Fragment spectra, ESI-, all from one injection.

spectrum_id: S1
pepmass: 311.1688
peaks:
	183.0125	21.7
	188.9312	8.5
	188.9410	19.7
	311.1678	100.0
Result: Ion formula probably C17H27O3S-. Retention 6.9 min.

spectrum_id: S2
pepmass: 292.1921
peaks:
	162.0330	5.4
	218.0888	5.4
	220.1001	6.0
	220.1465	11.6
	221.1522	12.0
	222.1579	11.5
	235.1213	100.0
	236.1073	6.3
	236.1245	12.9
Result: Tentative formulas, best first: C17H26NO3- (47% of fragment height). Top candidate: [M-H]- of C17H27NO3. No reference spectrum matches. Retention 6.3 min.

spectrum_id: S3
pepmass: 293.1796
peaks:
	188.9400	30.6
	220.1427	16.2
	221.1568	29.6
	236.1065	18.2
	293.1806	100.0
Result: Ion formula C14H29O4S-; adduct and structure open. A better scan would help confirm this. Retention 7.2 min.

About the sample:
Instrument: Bruker timsTOF
This injection: run type: blank
Data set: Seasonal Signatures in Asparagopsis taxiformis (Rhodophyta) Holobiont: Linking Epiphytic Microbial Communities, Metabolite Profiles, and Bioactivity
